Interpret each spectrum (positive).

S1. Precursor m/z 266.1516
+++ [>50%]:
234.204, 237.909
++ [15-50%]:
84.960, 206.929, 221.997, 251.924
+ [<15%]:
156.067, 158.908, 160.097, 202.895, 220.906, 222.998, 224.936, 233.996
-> Ion formula C13H25KNO2+; adduct and structure open. Another ion of the same compound would help confirm this. Retention 708 s.

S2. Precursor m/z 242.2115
+++ [>50%]:
95.086 [C7H11+ (loss of C7H17NO2)], 109.101 [C8H13+ (loss of C6H15NO2)], 175.148 [C13H19+ (loss of CH9NO2)], 242.212 [C14H28NO2+ (precursor)]
++ [15-50%]:
67.054 [C5H7+ (loss of C9H21NO2)], 69.070 [C5H9+ (loss of C9H19NO2)], 81.070 [C6H9+ (loss of C8H19NO2)], 83.086 [C6H11+ (loss of C8H17NO2)], 97.101 [C7H13+ (loss of C7H15NO2)], 119.086 [C9H11+ (loss of C5H17NO2)], 133.101 [C10H13+ (loss of C4H15NO2)], 183.912, 193.159 [C13H21O+ (loss of CH7NO)], 201.922, 210.185 [C13H24NO+ (loss of CH4O)], 227.938
+ [<15%]:
55.055 [C4H7+ (loss of C10H21NO2)], 71.049 [C4H7O+ (loss of C10H21NO)], 85.065 [C5H9O+ (loss of C9H19NO)], 93.070 [C7H9+ (loss of C7H19NO2)], 97.065 [C6H9O+ (loss of C8H19NO)], 105.070 [C8H9+ (loss of C6H19NO2)], 107.085 [C8H11+ (loss of C6H17NO2)], 111.081 [C7H11O+ (loss of C7H17NO)], 121.100 [C9H13+ (loss of C5H15NO2)], 123.116, 137.096, 147.117 [C11H15+ (loss of C3H13NO2)], 149.133 [C11H17+ (loss of C3H11NO2)], 151.147 [C11H19+ (loss of C3H9NO2)], 196.920, 203.938, 211.169 [C13H23O2+ (loss of CH5N)], 219.933, 225.184 [C14H25O2+ (loss of NH3)], 229.917
-> Tentatively methyl (Z)-13-aminotridec-8-enoate, COC(=O)CCCCCCC=CCCCCN or a related isomer (C14H27NO2, [M+H]+). Retention 709 s.
Structure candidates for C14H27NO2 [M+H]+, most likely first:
  methyl (Z)-13-aminotridec-8-enoate, COC(=O)CCCCCCC=CCCCCN: 0.55
  other: 0.45

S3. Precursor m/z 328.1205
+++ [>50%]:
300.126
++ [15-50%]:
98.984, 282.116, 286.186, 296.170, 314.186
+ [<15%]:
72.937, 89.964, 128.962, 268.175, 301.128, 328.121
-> Precursor loses CO to 300.126, CH2O2 to 282.116. Formula: undetermined. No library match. Retention 709 s.

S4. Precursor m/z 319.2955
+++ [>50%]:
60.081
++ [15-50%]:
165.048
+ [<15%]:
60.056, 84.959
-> Ranked ion formulas (unconfirmed): C17H39N2O3+ (score 0.17, explains 40%). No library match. Retention 710 s.

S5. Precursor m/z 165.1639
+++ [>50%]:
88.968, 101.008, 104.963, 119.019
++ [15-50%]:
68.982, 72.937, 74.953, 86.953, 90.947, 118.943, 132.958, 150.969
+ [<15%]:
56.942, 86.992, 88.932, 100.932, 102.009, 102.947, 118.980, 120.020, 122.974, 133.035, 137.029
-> Tentative composition C12H21+. Another ion of the same compound would help confirm this. Much of the strong signal is not assigned to this ion. Retention 710 s.

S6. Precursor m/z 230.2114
+++ [>50%]:
177.164 [C13H21+ (loss of 2 H2O + NH3)], 195.174 [C13H23O+ (loss of H2O + NH3)], 217.032
++ [15-50%]:
57.070 [C4H9+ (loss of C9H19NO2)], 60.081 [C3H10N+ (loss of C10H18O2)], 69.070 [C5H9+ (loss of C8H19NO2)], 81.070 [C6H9+ (loss of C7H19NO2)], 83.085 [C6H11+ (loss of C7H17NO2)], 84.960, 95.085 [C7H11+ (loss of C6H17NO2)], 97.065 [C6H9O+ (loss of C7H19NO)], 97.101 [C7H13+ (loss of C6H15NO2)], 107.086 [C8H11+ (loss of C5H17NO2)], 121.101 [C9H13+ (loss of C4H15NO2)], 125.097 [C8H13O+ (loss of C5H15NO)], 135.117 [C10H15+ (loss of C3H13NO2)], 139.112, 198.985, 199.020, 203.019, 212.201 [C13H26NO+ (loss of H2O)], 230.209 [C13H28NO2+ (precursor)]
+ [<15%]:
55.055 [C4H7+ (loss of C9H21NO2)], 71.086 [C5H11+ (loss of C8H17NO2)], 85.066 [C5H9O+ (loss of C8H19NO)], 93.070 [C7H9+ (loss of C6H19NO2)], 100.077, 109.101 [C8H13+ (loss of C5H15NO2)], 111.081 [C7H11O+ (loss of C6H17NO)], 111.118 [C8H15+ (loss of C5H13NO2)], 149.133 [C11H17+ (loss of C2H11NO2)], 153.128 [C10H17O+ (loss of C3H11NO)], 185.008, 187.019, 199.107, 213.185 [C13H25O2+ (loss of NH3)]
-> Ion C13H28NO2+, likely [M+H]+ of C13H27NO2; structure open. Retention 714 s.
Structure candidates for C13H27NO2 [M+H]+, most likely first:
  NC(=O)CCCCCCCCCCCCO (in silico): 0.07
  13-amino-tridecanoic acid, NCCCCCCCCCCCCC(=O)O: 0.05
  12-aminotridecanoic acid, CC(N)CCCCCCCCCCC(=O)O: 0.05
  other: 0.83

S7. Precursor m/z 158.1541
+++ [>50%]:
158.154 [C9H20NO+ (precursor)]
++ [15-50%]:
102.091 [C5H12NO+ (loss of C4H8)]
+ [<15%]:
57.070 [C4H9+ (loss of C5H11NO)], 58.065 [C3H8N+ (loss of C6H12O)], 72.044 [C3H6NO+ (loss of C6H14)], 90.977, 113.019, 114.054, 116.107 [C6H14NO+ (loss of C3H6)], 127.035, 130.982, 144.998
-> Tentative composition C9H20NO+. Retention 715 s.

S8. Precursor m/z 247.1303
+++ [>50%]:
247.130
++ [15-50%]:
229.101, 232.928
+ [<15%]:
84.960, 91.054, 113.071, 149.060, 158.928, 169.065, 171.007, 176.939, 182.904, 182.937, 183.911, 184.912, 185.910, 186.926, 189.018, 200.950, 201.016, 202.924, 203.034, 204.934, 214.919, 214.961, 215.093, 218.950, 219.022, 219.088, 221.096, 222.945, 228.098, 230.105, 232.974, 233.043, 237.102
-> Formula: undetermined. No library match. Retention 718 s.

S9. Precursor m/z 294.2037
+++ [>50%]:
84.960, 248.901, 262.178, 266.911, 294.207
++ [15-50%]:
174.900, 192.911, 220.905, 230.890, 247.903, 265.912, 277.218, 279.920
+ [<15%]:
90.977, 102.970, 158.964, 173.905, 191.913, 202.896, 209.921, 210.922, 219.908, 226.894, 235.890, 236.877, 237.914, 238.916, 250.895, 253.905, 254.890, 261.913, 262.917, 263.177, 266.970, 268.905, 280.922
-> Reads as inorganic or metal-containing ion. Retention 723 s.

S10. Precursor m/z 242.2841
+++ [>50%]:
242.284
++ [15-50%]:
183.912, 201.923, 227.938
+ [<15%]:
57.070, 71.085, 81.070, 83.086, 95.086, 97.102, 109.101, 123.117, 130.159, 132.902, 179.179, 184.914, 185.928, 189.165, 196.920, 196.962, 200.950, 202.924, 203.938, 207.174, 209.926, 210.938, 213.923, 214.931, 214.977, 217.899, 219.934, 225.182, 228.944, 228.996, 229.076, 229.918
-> Tentative composition C16H36N+. Retention 730 s.

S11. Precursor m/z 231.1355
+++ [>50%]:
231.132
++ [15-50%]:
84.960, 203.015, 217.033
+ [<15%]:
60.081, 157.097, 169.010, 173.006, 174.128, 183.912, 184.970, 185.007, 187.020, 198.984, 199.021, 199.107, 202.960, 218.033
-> Formula: undetermined. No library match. Retention 731 s.

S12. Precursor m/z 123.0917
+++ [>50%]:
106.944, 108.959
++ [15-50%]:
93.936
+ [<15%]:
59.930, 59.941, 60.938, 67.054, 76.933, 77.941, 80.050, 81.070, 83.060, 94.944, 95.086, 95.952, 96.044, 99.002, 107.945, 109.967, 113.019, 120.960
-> Formula: undetermined. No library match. Retention 736 s.

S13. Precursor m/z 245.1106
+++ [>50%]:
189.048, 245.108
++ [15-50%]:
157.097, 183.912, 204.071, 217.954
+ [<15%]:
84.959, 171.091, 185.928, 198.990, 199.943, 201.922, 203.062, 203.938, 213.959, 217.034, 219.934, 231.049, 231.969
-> Precursor loses C4H8 to 189.048. Formula: undetermined. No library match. Retention 740 s.

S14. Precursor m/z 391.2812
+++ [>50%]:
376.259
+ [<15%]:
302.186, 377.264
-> Formula: undetermined. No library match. Retention 747 s.

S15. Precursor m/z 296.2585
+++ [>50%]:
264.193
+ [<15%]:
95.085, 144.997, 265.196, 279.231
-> Ion formula C18H34NO2+; adduct and structure open. This scan alone may not settle the call. Retention 752 s.

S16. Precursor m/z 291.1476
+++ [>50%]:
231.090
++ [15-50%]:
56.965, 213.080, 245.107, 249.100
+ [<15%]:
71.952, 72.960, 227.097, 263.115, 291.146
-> Precursor loses C3H6 to 249.100, C2H6O to 245.107. Formula: undetermined. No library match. Retention 755 s.

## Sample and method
Species: Mus musculus
Instrument: Q Exactive HF
This injection: material: pancreatic islets
Study: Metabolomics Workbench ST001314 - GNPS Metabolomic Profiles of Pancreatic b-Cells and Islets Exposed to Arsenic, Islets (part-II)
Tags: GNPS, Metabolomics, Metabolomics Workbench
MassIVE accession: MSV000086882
